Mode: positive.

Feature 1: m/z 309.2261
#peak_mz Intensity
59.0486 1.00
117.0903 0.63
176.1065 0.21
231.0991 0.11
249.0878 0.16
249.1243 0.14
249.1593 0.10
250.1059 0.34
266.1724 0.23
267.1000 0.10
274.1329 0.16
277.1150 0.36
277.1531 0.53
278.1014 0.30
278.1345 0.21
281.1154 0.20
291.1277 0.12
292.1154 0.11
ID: Small ions: 117.0903 C6H13O2+, 59.0486 C3H7O+. RT 299 s.

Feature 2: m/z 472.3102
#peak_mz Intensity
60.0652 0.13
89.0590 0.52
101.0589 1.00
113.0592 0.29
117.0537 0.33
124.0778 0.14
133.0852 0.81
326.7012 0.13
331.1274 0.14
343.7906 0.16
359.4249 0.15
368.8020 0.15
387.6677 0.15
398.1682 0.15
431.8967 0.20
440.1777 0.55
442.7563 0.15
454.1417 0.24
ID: Likely formula C21H42O10 ([M+NH4]+, ion C21H46NO10+). A better scan would help confirm this. (p = 0.78). RT 280 s.
Ranked candidates for C21H42O10 [M+NH4]+: CC(C)(C)OC(=O)CCOCCOCCOCCOCCOCCOCCOCCO 0.04; COC(=O)CCOCCOCCOCCOCCOCCOCCOCCOC(C)C 0.04; C=CCOCCOCCOCCOCCOCCOCCOCCOCCOCCO 0.04; something else 0.88
Peak assignments: 89.0590 = C4H9O2+; 101.0589 = C5H9O2+; 113.0592 = C6H9O2+; 117.0537 = C5H9O3+; 133.0852 = C6H13O3+

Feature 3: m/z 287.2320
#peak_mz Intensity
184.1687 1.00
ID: Ion formula probably C15H31N2O3+. (p = 0.67). RT 288 s.
Ranked candidates for C15H30N2O3 [M+H]+: carboxymethyl-dimethyl-[3-(octanoylamino)propyl]azanium, CCCCCCCC(=O)NCCC[N+](C)(C)CC(=O)[O-] 0.49; something else 0.51
Peak assignments: 184.1687 = C11H22NO+

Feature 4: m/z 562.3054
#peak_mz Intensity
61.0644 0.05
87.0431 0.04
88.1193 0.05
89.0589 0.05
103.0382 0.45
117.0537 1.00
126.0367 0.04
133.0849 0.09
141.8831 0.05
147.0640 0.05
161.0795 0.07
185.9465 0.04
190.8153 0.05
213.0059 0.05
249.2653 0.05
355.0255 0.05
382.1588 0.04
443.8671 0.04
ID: Tentatively COC(=O)COCCOCCOCCOCCOCCOCCOCCOCCOCCOCC(=O)O (C23H44O14, [M+NH4]+). (p = 0.60). RT 273 s.
Ranked candidates for C23H44O14 [M+NH4]+: COC(=O)COCCOCCOCCOCCOCCOCCOCCOCCOCCOCC(=O)O 0.60; something else 0.40
Peak assignments: 61.0644 = C3H9O+; 87.0431 = C4H7O2+; 89.0589 = C4H9O2+; 103.0382 = C4H7O3+; 117.0537 = C5H9O3+; 133.0849 = C6H13O3+; 147.0640 = C6H11O4+; 161.0795 = C7H13O4+

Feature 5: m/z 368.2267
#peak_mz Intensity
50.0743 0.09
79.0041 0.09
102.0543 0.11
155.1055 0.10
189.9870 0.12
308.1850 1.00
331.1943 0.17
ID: Ion formula probably C16H34NO8+. Another ion of the same compound would help confirm this. RT 300 s.

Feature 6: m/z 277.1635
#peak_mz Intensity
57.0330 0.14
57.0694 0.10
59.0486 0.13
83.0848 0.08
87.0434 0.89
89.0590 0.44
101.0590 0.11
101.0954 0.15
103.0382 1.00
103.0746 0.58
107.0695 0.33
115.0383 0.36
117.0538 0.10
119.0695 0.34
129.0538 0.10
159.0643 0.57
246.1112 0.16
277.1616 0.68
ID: Ion formula probably C13H25O6+. (p = 0.65). RT 281 s.
Peak assignments: 57.0330 = C3H5O+; 57.0694 = C4H9+; 59.0486 = C3H7O+; 83.0848 = C6H11+; 87.0434 = C4H7O2+; 89.0590 = C4H9O2+; 101.0590 = C5H9O2+; 101.0954 = C6H13O+; 103.0382 = C4H7O3+; 103.0746 = C5H11O2+; 107.0695 = C4H11O3+; 115.0383 = C5H7O3+; 117.0538 = C5H9O3+; 119.0695 = C5H11O3+; 129.0538 = C6H9O3+; 159.0643 = C7H11O4+; 277.1616 = C13H25O6+ (precursor)

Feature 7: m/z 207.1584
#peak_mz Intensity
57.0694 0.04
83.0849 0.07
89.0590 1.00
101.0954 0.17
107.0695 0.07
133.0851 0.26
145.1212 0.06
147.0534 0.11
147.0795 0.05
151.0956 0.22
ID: Tentatively Triethylene glycol monobutyl ether, CCCCOCCOCCOCCO (C10H22O4, [M+H]+). (p = 0.64). RT 286 s.
Ranked candidates for C10H22O4 [M+H]+: Triethylene glycol monobutyl ether, CCCCOCCOCCOCCO 0.64; something else 0.36
Peak assignments: 57.0694 = C4H9+; 83.0849 = C6H11+; 89.0590 = C4H9O2+; 101.0954 = C6H13O+; 107.0695 = C4H11O3+; 133.0851 = C6H13O3+; 145.1212 = C8H17O2+; 151.0956 = C6H15O4+

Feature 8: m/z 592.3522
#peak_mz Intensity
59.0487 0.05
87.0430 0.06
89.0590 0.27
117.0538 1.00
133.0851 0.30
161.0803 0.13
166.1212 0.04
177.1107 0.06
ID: Likely COC(=O)COCCOCCOCCOCCOCCOCCOCCOCCOCCOCCOCCO (C25H50O14, [M+NH4]+). Likely class: Carboxylic acids and derivatives. (p = 0.73). RT 278 s.
Ranked candidates for C25H50O14 [M+NH4]+: COC(=O)COCCOCCOCCOCCOCCOCCOCCOCCOCCOCCOCCO 0.73; something else 0.27
Peak assignments: 59.0487 = C3H7O+; 87.0430 = C4H7O2+; 89.0590 = C4H9O2+; 117.0538 = C5H9O3+; 133.0851 = C6H13O3+; 161.0803 = C7H13O4+; 166.1212 = C10H16NO+; 177.1107 = C8H17O4+

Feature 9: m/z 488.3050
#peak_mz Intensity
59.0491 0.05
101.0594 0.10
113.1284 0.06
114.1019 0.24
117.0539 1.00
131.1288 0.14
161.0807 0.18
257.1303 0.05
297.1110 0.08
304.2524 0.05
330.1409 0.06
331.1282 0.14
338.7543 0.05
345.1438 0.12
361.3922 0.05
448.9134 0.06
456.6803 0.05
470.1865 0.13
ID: Ion formula probably C21H46NO11+. (p = 0.61). RT 292 s.
Ranked candidates for C21H42O11 [M+NH4]+: CCOCCOCCOCCOCCOCCOCCOCCOCCOCC(=O)OC 0.13; CCOCCOCCOCCOCCOCCOCCOCCOCCOCCC(=O)O 0.08; something else 0.79
Peak assignments: 59.0491 = C3H7O+; 101.0594 = C5H9O2+; 117.0539 = C5H9O3+; 161.0807 = C7H13O4+; 257.1303 = C20H17+

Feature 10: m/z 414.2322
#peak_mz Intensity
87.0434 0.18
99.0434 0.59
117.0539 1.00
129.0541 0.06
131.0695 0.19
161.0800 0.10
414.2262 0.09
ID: [M+NH4]+ of C17H32O10; a weak lead is COC(=O)CCOCCOCCOCCOCCOCCOCC(=O)OC or something close to it. Likely class: Carboxylic acids and derivatives. (p = 0.51). RT 293 s.
Ranked candidates for C17H32O10 [M+NH4]+: COC(=O)CCOCCOCCOCCOCCOCCOCCC(=O)O 0.22; COC(=O)CCOCCOCCOCCOCCOCCOCC(=O)OC 0.10; something else 0.68
Peak assignments: 87.0434 = C4H7O2+; 99.0434 = C5H7O2+; 117.0539 = C5H9O3+; 129.0541 = C6H9O3+; 131.0695 = C6H11O3+; 161.0800 = C7H13O4+; 414.2262 = C17H36NO10+ (precursor)

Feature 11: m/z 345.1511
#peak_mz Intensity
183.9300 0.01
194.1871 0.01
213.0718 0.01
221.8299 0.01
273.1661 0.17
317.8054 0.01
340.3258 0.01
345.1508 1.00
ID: Ion formula probably C14H26NaO8+. A better scan would help confirm this. (p = 0.76). RT 302 s.
Peak assignments: 213.0718 = C8H14NaO5+; 273.1661 = C12H26NaO5+; 345.1508 = C14H26NaO8+ (precursor)

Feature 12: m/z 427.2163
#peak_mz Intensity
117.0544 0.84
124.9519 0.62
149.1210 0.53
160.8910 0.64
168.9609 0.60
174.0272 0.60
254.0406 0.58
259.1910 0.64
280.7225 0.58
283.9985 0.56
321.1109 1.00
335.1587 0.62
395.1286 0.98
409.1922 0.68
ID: Ion formula probably C18H35O11+. A better scan would help confirm this. RT 283 s.

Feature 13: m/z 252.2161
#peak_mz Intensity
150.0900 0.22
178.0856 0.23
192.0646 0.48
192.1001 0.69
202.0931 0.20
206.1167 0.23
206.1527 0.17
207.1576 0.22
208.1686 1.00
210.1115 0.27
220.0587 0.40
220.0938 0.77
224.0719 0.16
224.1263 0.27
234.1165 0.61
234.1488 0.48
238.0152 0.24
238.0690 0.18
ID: Ion formula C12H30NO4+; adduct and structure open. A better scan would help confirm this. RT 286 s.

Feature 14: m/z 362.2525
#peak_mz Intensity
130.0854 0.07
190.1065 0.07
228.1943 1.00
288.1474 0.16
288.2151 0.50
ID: Likely formula C18H35NO6 ([M+H]+, ion C18H36NO6+). A better scan would help confirm this. (p = 0.88). RT 291 s.
Ranked candidates for C18H35NO6 [M+H]+: O=C(O)CNC(=O)CCCCCCCC(O)C(O)CCCCCCO (in silico) 0.15; something else 0.85
Peak assignments: 130.0854 = C6H12NO2+; 190.1065 = C8H16NO4+; 228.1943 = C13H26NO2+; 288.2151 = C15H30NO4+

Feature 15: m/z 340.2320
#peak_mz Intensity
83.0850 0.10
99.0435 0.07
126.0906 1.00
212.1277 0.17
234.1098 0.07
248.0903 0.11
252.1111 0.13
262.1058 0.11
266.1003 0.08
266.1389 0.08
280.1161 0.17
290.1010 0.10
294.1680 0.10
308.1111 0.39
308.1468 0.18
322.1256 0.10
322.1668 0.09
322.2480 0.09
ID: Ion formula probably C15H34NO7+. This spectrum alone may not be enough to confirm it. RT 275 s.

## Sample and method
Source given for the study: environmental samples
MS platform: LTQ Orbitrap Elite
Run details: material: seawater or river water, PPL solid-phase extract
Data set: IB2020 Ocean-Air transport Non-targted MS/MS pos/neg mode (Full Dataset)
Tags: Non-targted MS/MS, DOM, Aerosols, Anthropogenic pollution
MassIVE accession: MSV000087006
